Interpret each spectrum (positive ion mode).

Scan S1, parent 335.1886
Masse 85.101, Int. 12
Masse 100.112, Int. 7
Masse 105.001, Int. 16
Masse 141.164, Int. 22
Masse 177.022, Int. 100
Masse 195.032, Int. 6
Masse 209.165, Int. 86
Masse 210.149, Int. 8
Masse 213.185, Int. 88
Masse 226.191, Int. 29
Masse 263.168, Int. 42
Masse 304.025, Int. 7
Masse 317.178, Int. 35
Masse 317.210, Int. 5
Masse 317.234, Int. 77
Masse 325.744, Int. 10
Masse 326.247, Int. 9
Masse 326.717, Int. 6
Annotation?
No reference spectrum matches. No formula scored well. Mass differences fit H2O to 317.178. Fragments with one fitting formula: 141.164 C10H21+, 100.112 C6H14N+, 85.101 C6H13+. Retention 74.9 min.

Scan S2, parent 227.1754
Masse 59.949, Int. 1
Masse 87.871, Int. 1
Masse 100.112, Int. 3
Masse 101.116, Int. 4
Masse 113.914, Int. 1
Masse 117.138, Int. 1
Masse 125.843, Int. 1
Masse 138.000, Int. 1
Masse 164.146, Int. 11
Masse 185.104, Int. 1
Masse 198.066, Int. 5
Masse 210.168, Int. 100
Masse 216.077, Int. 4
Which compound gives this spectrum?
Ion formula probably C12H23N2O2+. This ion alone may not settle the call. Much of the strong signal is not assigned to this ion. Retention 75.4 min.

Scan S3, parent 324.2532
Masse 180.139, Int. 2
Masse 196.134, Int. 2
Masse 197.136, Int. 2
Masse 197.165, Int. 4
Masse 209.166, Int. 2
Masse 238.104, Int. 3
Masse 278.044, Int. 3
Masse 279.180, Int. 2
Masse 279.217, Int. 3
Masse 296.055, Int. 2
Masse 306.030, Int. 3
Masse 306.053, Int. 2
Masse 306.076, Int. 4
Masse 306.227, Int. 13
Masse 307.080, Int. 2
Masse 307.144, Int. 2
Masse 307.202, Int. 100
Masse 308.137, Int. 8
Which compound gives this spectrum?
Ion formula probably C19H34NO3+. Much of the strong signal is not assigned to this ion. Retention 75.7 min.

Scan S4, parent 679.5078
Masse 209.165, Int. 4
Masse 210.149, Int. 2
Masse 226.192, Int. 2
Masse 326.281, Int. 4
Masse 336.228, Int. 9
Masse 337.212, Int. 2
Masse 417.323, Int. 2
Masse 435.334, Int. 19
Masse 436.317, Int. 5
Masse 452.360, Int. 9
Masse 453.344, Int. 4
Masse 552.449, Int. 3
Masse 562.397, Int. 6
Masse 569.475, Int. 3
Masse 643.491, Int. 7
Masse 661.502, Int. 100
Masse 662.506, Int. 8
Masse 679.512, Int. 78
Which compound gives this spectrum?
Tentatively O=C1CCCCC(=O)NCCCCCCNC(=O)CCCCC(=O)NCCCCCCNC(=O)CCCCC(=O)NCCCCCCN1 (C36H66N6O6, [M+H]+). Estimated probability 0.64. Retention 76.1 min.
Assigned peaks: 326.281: C18H36N3O2+ | 336.228: C18H30N3O3+ | 435.334: C24H43N4O3+ | 436.317: C24H42N3O4+ | 452.360: C24H46N5O3+ | 453.344: C24H45N4O4+ | 562.397: C30H52N5O5+ | 643.491: C36H63N6O4+ (2 H2O lost) | 661.502: C36H65N6O5+ (H2O lost) | 679.512: C36H67N6O6+ (precursor)
Possible structures for C36H66N6O6 [M+H]+ (probability): O=C1CCCCC(=O)NCCCCCCNC(=O)CCCCC(=O)NCCCCCCNC(=O)CCCCC(=O)NCCCCCCN1 64% | not listed 36%

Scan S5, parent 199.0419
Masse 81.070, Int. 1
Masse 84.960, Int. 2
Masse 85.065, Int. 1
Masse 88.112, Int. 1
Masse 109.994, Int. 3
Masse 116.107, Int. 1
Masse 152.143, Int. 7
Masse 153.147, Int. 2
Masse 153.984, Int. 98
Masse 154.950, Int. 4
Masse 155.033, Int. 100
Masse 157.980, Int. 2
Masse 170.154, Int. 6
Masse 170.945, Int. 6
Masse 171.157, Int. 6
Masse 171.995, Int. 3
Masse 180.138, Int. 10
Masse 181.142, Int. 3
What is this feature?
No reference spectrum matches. No formula scored well. Mass differences fit C2H7N to 153.984. Retention 76.5 min.

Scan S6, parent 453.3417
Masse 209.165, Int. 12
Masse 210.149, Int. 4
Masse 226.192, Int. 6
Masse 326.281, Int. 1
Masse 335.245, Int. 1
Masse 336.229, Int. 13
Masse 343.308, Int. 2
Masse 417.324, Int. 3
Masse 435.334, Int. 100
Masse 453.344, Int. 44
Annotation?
Tentatively O=C1CCCCC(=O)NCCCCCCNC(=O)CCCCC(=O)NCCCCCCN1 (C24H44N4O4, [M+H]+). Estimated probability 0.64. Retention 76.6 min.
Assigned peaks: 209.165: C12H21N2O+ | 226.192: C12H24N3O+ | 336.229: C18H30N3O3+ | 435.334: C24H43N4O3+ (H2O lost) | 453.344: C24H45N4O4+ (precursor)
Possible structures for C24H44N4O4 [M+H]+ (probability): O=C1CCCCC(=O)NCCCCCCNC(=O)CCCCC(=O)NCCCCCCN1 64% | O=C1CCCCCNC(=O)CCCCCNC(=O)CCCCCNC(=O)CCCCCN1 8% | not listed 28%

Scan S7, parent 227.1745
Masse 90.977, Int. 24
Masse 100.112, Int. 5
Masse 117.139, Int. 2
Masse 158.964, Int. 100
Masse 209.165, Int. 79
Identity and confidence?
Ion formula probably C12H23N2O2+. This spectrum alone may not be enough to confirm it. Much of the strong signal is not assigned to this ion. Retention 77.3 min.

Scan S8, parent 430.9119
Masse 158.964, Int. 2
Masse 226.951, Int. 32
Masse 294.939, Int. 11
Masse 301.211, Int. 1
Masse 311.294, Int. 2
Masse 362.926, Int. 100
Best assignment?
Reads as inorganic or metal-containing ion. Estimated probability 0.80. Retention 77.4 min.

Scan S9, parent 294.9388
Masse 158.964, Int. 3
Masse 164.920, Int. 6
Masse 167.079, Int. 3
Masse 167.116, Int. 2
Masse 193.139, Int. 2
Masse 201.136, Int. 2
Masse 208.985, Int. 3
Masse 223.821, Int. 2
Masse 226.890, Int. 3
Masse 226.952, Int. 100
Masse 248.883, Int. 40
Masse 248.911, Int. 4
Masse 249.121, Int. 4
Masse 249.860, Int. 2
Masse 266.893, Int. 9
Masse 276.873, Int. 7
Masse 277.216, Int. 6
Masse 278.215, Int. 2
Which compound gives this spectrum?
Reads as inorganic or metal-containing ion. Estimated probability 0.80. Retention 77.4 min.

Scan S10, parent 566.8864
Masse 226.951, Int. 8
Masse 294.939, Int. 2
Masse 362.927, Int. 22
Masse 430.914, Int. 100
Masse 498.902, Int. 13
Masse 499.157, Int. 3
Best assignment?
Reads as inorganic or metal-containing ion. Estimated probability 0.80. Retention 77.6 min.

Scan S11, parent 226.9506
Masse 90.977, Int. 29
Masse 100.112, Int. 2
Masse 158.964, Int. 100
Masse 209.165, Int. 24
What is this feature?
Reads as inorganic or metal-containing ion. Estimated probability 0.80. Retention 77.7 min.

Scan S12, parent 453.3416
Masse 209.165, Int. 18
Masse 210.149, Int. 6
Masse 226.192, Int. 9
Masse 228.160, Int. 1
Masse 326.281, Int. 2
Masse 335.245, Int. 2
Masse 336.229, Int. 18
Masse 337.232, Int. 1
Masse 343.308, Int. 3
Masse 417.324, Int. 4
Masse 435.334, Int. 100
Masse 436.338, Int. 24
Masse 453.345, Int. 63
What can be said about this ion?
Tentatively O=C1CCCCC(=O)NCCCCCCNC(=O)CCCCC(=O)NCCCCCCN1 (C24H44N4O4, [M+H]+). Estimated probability 0.65. Retention 77.7 min.
Assigned peaks: 209.165: C12H21N2O+ | 210.149: C12H20NO2+ | 226.192: C12H24N3O+ | 336.229: C18H30N3O3+ | 417.324: C24H41N4O2+ (2 H2O lost) | 435.334: C24H43N4O3+ (H2O lost) | 453.345: C24H45N4O4+ (precursor)
Possible structures for C24H44N4O4 [M+H]+ (probability): O=C1CCCCC(=O)NCCCCCCNC(=O)CCCCC(=O)NCCCCCCN1 65% | O=C1CCCCCNC(=O)CCCCCNC(=O)CCCCCNC(=O)CCCCCN1 8% | not listed 27%

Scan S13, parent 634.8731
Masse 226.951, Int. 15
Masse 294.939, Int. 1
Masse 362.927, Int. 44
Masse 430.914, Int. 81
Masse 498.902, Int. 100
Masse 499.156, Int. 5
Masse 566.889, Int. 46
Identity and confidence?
Reads as inorganic or metal-containing ion. Estimated probability 0.80. Retention 77.8 min.

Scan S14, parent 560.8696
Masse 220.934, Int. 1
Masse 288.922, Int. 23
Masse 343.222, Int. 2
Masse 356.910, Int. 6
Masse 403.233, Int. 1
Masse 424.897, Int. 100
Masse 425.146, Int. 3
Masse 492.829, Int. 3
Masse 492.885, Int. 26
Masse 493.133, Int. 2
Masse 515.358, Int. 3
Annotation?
Reads as inorganic or metal-containing ion. Estimated probability 0.80. Retention 77.8 min.

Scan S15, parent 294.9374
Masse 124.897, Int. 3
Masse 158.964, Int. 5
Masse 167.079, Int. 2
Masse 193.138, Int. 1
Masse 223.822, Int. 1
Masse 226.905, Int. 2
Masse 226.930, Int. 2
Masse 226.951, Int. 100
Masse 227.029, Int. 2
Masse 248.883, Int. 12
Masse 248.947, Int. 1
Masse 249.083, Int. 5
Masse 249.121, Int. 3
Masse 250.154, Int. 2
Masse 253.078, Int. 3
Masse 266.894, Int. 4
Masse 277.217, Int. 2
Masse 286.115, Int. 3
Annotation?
Reads as inorganic or metal-containing ion. Estimated probability 0.80. Retention 78.0 min.

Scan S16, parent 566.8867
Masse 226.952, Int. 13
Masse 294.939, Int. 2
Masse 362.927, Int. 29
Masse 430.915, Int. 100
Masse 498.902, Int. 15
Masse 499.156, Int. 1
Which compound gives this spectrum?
Reads as inorganic or metal-containing ion. Estimated probability 0.80. Retention 78.2 min.

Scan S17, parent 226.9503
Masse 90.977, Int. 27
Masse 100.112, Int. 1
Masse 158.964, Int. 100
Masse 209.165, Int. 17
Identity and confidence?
Reads as inorganic or metal-containing ion. Estimated probability 0.80. Retention 78.2 min.

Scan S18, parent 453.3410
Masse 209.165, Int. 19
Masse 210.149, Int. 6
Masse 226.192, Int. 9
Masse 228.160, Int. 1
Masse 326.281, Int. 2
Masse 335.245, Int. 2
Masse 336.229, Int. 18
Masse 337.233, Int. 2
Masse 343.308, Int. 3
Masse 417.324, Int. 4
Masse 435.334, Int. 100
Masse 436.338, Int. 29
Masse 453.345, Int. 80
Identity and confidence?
Tentatively O=C1CCCCC(=O)NCCCCCCNC(=O)CCCCC(=O)NCCCCCCN1 (C24H44N4O4, [M+H]+). Estimated probability 0.65. Retention 78.3 min.
Assigned peaks: 209.165: C12H21N2O+ | 210.149: C12H20NO2+ | 226.192: C12H24N3O+ | 336.229: C18H30N3O3+ | 417.324: C24H41N4O2+ (2 H2O lost) | 435.334: C24H43N4O3+ (H2O lost) | 453.345: C24H45N4O4+ (precursor)
Possible structures for C24H44N4O4 [M+H]+ (probability): O=C1CCCCC(=O)NCCCCCCNC(=O)CCCCC(=O)NCCCCCCN1 65% | O=C1CCCCCNC(=O)CCCCCNC(=O)CCCCCNC(=O)CCCCCN1 8% | not listed 27%

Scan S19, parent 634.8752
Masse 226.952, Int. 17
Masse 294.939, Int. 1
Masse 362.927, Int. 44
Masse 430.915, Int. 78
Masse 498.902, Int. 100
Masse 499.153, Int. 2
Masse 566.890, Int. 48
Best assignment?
Reads as inorganic or metal-containing ion. Estimated probability 0.80. Retention 78.3 min.

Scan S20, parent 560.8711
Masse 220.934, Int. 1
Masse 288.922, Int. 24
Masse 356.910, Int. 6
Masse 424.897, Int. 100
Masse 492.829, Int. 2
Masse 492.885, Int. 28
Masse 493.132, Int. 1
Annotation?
Reads as inorganic or metal-containing ion. Estimated probability 0.80. Retention 78.3 min.

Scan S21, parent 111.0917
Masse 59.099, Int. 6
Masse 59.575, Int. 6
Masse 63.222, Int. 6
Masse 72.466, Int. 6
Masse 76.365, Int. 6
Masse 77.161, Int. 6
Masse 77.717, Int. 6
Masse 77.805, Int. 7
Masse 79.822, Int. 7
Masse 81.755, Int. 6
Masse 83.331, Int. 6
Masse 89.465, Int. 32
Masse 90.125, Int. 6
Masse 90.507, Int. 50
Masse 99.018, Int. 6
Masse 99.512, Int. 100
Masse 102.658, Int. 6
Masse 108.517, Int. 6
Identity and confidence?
Ion formula probably C6H11N2+. Much of the strong signal is not assigned to this ion. Retention 78.4 min.

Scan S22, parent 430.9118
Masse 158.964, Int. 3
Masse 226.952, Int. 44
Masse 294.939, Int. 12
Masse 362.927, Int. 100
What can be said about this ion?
Reads as inorganic or metal-containing ion. Estimated probability 0.80. Retention 78.4 min.

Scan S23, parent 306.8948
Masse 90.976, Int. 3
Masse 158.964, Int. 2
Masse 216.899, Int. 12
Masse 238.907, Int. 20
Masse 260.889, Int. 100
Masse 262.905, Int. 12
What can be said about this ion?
Reads as inorganic or metal-containing ion. Estimated probability 0.80. Retention 78.6 min.

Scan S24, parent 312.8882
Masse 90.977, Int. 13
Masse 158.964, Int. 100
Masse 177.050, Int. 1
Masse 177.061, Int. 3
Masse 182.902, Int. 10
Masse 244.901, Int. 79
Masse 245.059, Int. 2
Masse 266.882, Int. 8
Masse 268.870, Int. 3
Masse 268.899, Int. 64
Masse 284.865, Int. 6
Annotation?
Reads as inorganic or metal-containing ion. Estimated probability 0.80. Retention 78.8 min.

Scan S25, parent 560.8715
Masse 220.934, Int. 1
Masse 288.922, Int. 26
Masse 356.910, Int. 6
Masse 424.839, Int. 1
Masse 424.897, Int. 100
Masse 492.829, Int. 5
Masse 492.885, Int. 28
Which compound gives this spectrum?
Reads as inorganic or metal-containing ion. Estimated probability 0.80. Retention 78.8 min.

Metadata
Source given for the study: environmental samples
Acquired on: LTQ Orbitrap Velos Pro
Sample metadata: microcosm type: abiotic; material: stream water; health: hydraulic fracturing unimpacted; time: day 0; setting: East Elk stream; treatment: DBNPA biocide
Project: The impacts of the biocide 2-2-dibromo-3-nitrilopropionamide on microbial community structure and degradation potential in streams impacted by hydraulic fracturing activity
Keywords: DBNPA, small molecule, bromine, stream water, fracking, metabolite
